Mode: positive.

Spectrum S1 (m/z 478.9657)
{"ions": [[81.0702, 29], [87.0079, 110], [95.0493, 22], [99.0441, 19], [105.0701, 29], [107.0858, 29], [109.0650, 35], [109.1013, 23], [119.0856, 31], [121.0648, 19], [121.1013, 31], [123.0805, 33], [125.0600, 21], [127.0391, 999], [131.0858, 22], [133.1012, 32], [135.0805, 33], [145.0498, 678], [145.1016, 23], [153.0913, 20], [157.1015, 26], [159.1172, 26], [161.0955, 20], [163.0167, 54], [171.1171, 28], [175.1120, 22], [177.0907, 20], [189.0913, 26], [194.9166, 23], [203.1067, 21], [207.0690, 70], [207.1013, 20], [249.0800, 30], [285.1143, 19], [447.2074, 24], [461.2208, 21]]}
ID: Fragments with one fitting formula: 145.0498 C6H9O4+, 127.0391 C6H7O3+, 87.0079 C3H3O3+. Eluted at 8.4 min.

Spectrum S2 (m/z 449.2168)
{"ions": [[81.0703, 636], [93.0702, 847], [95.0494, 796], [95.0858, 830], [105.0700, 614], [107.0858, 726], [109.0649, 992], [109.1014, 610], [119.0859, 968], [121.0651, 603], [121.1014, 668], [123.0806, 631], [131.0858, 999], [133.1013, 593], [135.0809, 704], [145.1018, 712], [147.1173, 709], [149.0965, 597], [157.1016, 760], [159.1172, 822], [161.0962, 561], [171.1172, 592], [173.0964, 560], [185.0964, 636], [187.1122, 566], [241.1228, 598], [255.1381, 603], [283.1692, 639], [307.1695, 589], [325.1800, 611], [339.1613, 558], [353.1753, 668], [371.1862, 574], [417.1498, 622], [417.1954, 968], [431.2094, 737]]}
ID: Ion C24H33O8+, likely [M+H]+ of C24H32O8; structure open. Eluted at 8.4 min.
Assigned peaks: 81.0703 = C6H9+; 93.0702 = C7H9+; 95.0494 = C6H7O+; 95.0858 = C7H11+; 105.0700 = C8H9+; 107.0858 = C8H11+; 109.0649 = C7H9O+; 109.1014 = C8H13+; 119.0859 = C9H11+; 121.0651 = C8H9O+; 121.1014 = C9H13+; 123.0806 = C8H11O+; 131.0858 = C10H11+; 133.1013 = C10H13+; 135.0809 = C9H11O+; 147.1173 = C11H15+; 149.0965 = C10H13O+; 157.1016 = C12H13+; 159.1172 = C12H15+; 161.0962 = C11H13O+; 171.1172 = C13H15+; 173.0964 = C12H13O+; 185.0964 = C13H13O+; 187.1122 = C13H15O+; 241.1228 = C16H17O2+; 255.1381 = C17H19O2+; 283.1692 = C19H23O2+; 307.1695 = C21H23O2+; 325.1800 = C21H25O3+; 353.1753 = C22H25O4+ (loss of C2H8O4); 371.1862 = C22H27O5+ (loss of C2H6O3)

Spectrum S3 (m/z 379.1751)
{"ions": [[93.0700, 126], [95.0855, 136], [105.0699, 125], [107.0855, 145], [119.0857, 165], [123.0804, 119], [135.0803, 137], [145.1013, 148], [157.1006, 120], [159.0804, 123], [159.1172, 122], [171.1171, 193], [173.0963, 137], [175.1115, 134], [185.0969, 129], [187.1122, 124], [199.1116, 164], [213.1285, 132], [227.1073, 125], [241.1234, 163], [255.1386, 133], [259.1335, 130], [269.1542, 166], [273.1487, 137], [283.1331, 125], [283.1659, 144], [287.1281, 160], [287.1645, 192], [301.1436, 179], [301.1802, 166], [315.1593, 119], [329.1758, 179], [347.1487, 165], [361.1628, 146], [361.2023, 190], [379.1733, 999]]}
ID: Ion C20H27O7+, likely [M+H]+ of C20H26O7; structure open. This scan alone may not settle the call. Eluted at 8.4 min.
Assigned peaks: 93.0700 = C7H9+; 95.0855 = C7H11+; 105.0699 = C8H9+; 107.0855 = C8H11+; 119.0857 = C9H11+; 123.0804 = C8H11O+; 135.0803 = C9H11O+; 157.1006 = C12H13+; 159.0804 = C11H11O+; 159.1172 = C12H15+; 171.1171 = C13H15+; 173.0963 = C12H13O+; 175.1115 = C12H15O+; 185.0969 = C13H13O+; 187.1122 = C13H15O+; 199.1116 = C14H15O+; 213.1285 = C15H17O+; 227.1073 = C15H15O2+; 241.1234 = C16H17O2+; 255.1386 = C17H19O2+; 259.1335 = C16H19O3+; 269.1542 = C18H21O2+; 273.1487 = C17H21O3+; 283.1331 = C18H19O3+ (loss of C2H8O4); 287.1281 = C17H19O4+ (loss of C3H8O3); 287.1645 = C18H23O3+ (loss of C2H4O4); 301.1436 = C18H21O4+ (loss of C2H6O3); 301.1802 = C19H25O3+ (loss of CH2O4); 315.1593 = C19H23O4+ (loss of CH2O2 + H2O); 347.1487 = C19H23O6+ (loss of CH4O); 379.1733 = precursor

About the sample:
Source given for the study: environmental samples
Acquired on: Q Exactive
Setting: Station M
Extract: solid phase extraction (PPL), methanol
Material: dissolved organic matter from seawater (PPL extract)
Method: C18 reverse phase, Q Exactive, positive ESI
Dataset: Lab ETNP 2017 and 2018
